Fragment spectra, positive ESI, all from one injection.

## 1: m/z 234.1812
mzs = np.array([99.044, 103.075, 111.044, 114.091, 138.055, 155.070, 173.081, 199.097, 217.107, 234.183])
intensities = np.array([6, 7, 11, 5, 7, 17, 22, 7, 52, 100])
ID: Low-mass fragments fit 114.091 C6H12NO+, 103.075 C5H11O2+. Formula: undetermined. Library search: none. Eluted at 4.0 min.

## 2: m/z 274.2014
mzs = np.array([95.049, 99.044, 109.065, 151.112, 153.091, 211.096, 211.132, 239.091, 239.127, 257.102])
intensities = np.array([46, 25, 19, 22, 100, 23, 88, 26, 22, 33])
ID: The ion is C14H28NO4+. A better scan would help confirm this. Eluted at 3.7 min.

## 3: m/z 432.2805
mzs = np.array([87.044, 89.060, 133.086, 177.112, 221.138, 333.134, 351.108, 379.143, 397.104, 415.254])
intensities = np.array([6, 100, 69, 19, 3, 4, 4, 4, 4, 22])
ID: [M+NH4]+ of C18H38O10, probably Nonaethylene glycol, OCCOCCOCCOCCOCCOCCOCCOCCOCCO. Likely class: Organooxygen compounds. Estimated probability 0.86. Eluted at 3.9 min.
Chance of each structure for C18H38O10 [M+NH4]+: 0.86 Nonaethylene glycol, OCCOCCOCCOCCOCCOCCOCCOCCOCCO; 0.14 other
Annotated peaks: 415.254 = C18H39O10+ (loss of NH3); 177.112 = C8H17O4+ (*CCOCCOCCOCCO); 133.086 = C6H13O3+ (*CCOCCOCCO); 89.060 = C4H9O2+ (*CCOCCO); 87.044 = C4H7O2+

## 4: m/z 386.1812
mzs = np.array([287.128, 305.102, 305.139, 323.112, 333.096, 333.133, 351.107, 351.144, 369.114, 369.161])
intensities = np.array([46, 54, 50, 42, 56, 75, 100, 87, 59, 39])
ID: The ion is C18H28NO8+. Estimated probability 1.00. Eluted at 3.9 min.
Annotated peaks: 351.144 = C18H23O7+ (loss of H2O + NH3); 333.133 = C18H21O6+ (loss of 2 H2O + NH3); 323.112 = C16H19O7+ (loss of C2H9NO); 305.139 = C17H21O5+ (loss of CH7NO3); 305.102 = C16H17O6+ (loss of C2H11NO2); 287.128 = C17H19O4+ (loss of CH9NO4)

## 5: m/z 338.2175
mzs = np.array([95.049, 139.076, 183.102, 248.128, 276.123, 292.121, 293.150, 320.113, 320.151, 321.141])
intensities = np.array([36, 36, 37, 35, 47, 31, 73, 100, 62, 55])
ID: Ion formula probably C15H32NO7+. This ion alone may not settle the call. Eluted at 3.8 min.

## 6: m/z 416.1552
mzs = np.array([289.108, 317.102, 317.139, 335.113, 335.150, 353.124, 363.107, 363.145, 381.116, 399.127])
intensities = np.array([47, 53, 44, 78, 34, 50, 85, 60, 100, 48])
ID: Ion C18H26NO10+, likely [M+NH4]+ of C18H22O10; structure open. Estimated probability 0.98. Eluted at 3.8 min.
Annotated peaks: 363.107 = C18H19O8+ (loss of 2 H2O + NH3); 353.124 = C17H21O8+ (loss of CH5NO2); 335.113 = C17H19O7+ (loss of CH7NO3); 317.102 = C17H17O6+ (loss of CH9NO4); 289.108 = C16H17O5+ (loss of C2H9NO5)

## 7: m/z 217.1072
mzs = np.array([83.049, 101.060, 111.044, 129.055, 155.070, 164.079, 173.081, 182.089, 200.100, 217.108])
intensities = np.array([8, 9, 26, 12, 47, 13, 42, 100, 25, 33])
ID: Ion formula probably C10H17O5+. A better scan would help confirm this. Eluted at 3.9 min.

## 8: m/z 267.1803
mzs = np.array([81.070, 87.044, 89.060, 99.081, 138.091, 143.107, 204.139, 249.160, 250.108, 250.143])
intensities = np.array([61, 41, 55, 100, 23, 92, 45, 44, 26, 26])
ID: Low-mass fragments fit 89.060 C4H9O2+. Commonly read as 89.060 (polyethylene glycol unit), though other structures fit. Ranked ion formulas (unconfirmed): C12H27O6+ 0.24. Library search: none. Eluted at 3.9 min.

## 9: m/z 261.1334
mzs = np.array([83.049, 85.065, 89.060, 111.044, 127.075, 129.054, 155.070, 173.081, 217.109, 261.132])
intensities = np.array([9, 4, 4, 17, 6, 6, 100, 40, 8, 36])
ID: Reads as magnesium adduct ion (MgC12H19N3O2+). Estimated probability 0.65. Eluted at 4.0 min.

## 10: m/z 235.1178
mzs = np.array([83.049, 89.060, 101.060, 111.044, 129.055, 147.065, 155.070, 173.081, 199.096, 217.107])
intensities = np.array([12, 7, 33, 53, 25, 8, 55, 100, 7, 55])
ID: [M+H]+ of C10H18O6; best candidate, uncertain: 6-[2-(2-hydroxyethoxy)ethoxy]-6-oxohexanoic acid, O=C(O)CCCCC(=O)OCCOCCO. Likely class: Hydroxy acids and derivatives. Estimated probability 0.53. Eluted at 3.7 min.
Chance of each structure for C10H18O6 [M+H]+: 0.53 6-[2-(2-hydroxyethoxy)ethoxy]-6-oxohexanoic acid, O=C(O)CCCCC(=O)OCCOCCO; 0.18 bis(2-hydroxyethyl) hexanedioate, O=C(CCCCC(=O)OCCO)OCCO; 0.29 other
Annotated peaks: 217.107 = C10H17O5+ (loss of H2O); 199.096 = C10H15O4+ (loss of 2 H2O); 173.081 = C8H13O4+ (loss of C2H6O2); 155.070 = C8H11O3+ (loss of C2H8O3); 147.065 = C6H11O4+ (loss of C4H8O2); 129.055 = C6H9O3+ (loss of C4H10O3); 111.044 = C6H7O2+ (loss of C4H12O4); 101.060 = C5H9O2+ (loss of C5H10O4); 89.060 = C4H9O2+ (loss of C6H10O4); 83.049 = C5H7O+ (loss of C5H12O5)

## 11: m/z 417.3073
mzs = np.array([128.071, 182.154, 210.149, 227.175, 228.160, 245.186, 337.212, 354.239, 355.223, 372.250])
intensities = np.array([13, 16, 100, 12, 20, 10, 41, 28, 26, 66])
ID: Ion formula probably C20H41N4O5+. A better scan would help confirm this. Estimated probability 0.71. Eluted at 4.0 min.
Annotated peaks: 372.250 = C18H34N3O5+ (loss of C2H7N); 354.239 = C18H32N3O4+ (loss of C2H9NO); 245.186 = C12H25N2O3+ (loss of C8H16N2O2); 228.160 = C12H22NO3+ (loss of C8H19N3O2); 227.175 = C12H23N2O2+ (loss of C8H18N2O3); 210.149 = C12H20NO2+; 182.154 = C11H20NO+; 128.071 = C6H10NO2+

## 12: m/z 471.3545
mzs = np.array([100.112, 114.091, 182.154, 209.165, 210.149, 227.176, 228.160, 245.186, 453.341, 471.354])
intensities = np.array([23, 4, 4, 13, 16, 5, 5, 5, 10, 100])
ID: Tentatively NCCCCCCNC(=O)CCCCC(=O)NCCCCCCNC(=O)CCCCC(=O)O or a related isomer (C24H46N4O5, [M+H]+). Estimated probability 0.52. Eluted at 3.9 min.
Chance of each structure for C24H46N4O5 [M+H]+: 0.40 NCCCCCCNC(=O)CCCCC(=O)NCCCCCCNC(=O)CCCCC(=O)O; 0.60 other
Annotated peaks: 471.354 = C24H47N4O5+ precursor; 245.186 = C12H25N2O3+; 228.160 = C12H22NO3+; 227.176 = C12H23N2O2+; 210.149 = C12H20NO2+; 209.165 = C12H21N2O+; 182.154 = C11H20NO+; 114.091 = C6H12NO+; 100.112 = C6H14N+

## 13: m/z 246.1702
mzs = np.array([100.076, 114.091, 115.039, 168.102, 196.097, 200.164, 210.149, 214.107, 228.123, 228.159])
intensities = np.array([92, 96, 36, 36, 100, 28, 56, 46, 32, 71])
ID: The ion is C12H24NO4+. Estimated probability 1.00. Eluted at 3.8 min.
Annotated peaks: 228.159 = C12H22NO3+ (loss of H2O); 210.149 = C12H20NO2+ (loss of 2 H2O); 200.164 = C11H22NO2+ (loss of CH2O2); 168.102 = C9H14NO2+ (loss of C3H10O2); 115.039 = C5H7O3+ (loss of C7H17NO); 114.091 = C6H12NO+ (loss of C6H12O3); 100.076 = C5H10NO+ (loss of C7H14O3)

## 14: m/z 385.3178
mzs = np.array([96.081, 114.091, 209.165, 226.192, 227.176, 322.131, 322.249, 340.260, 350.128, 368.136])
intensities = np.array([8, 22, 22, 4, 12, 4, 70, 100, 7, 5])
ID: Losses from the precursor: C2H7N to 340.260. Low-mass fragments fit 114.091 C6H12NO+, 96.081 C6H10N+. Ranked ion formulas (unconfirmed): C20H41N4O3+ 0.36. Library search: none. Eluted at 3.8 min.

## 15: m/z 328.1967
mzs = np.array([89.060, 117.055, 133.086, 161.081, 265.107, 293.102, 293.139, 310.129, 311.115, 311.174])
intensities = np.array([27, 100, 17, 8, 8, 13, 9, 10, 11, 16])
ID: Tentatively COC(=O)COCCOCCOCCOCCOCCO or a related isomer (C13H26O8, [M+NH4]+). Estimated probability 0.52. Eluted at 3.9 min.
Chance of each structure for C13H26O8 [M+NH4]+: 0.24 COC(=O)COCCOCCOCCOCCOCCO; 0.76 other
Annotated peaks: 161.081 = C7H13O4+ (loss of C6H17NO4); 133.086 = C6H13O3+ (loss of C7H17NO5); 117.055 = C5H9O3+; 89.060 = C4H9O2+

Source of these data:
Source given for the study: environmental samples
MS platform: Q Exactive
Setting: coral reef
Material: reef water dissolved organic matter
Study: Moorea2021 Diel PearlJam Recharge
